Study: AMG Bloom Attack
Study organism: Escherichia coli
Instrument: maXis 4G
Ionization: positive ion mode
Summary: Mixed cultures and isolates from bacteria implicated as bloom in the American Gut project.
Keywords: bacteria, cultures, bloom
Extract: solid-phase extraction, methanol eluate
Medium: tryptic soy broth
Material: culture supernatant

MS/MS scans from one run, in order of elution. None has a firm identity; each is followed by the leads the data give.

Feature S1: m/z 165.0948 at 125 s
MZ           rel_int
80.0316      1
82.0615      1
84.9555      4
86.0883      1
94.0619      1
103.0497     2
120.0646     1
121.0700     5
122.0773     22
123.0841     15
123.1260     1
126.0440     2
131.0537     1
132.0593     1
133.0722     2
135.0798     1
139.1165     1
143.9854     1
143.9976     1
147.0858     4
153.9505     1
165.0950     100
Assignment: Precursor loses C2H2O to 123.0841.

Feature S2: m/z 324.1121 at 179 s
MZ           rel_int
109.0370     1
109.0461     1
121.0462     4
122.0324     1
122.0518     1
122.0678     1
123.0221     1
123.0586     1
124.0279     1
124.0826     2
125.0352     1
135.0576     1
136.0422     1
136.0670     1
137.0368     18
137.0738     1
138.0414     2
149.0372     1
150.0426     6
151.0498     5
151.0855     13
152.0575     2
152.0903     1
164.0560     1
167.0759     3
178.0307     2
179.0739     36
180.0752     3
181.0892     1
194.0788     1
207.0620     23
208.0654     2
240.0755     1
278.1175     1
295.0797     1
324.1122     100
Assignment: Not annotated.

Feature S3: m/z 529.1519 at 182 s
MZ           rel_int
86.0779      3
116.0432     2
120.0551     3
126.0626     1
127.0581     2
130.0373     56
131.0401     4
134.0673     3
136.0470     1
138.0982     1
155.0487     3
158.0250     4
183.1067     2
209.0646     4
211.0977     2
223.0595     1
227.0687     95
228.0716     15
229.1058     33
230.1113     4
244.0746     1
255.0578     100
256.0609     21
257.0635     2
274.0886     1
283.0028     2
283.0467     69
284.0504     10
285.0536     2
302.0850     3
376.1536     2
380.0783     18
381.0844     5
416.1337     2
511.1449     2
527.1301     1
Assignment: Ranked ion formulas (unconfirmed): C22H29N2O11S+ (98% of fragment height).

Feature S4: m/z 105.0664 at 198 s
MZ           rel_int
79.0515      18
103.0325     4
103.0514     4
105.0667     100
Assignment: Tentative composition C3H9N2O2+.
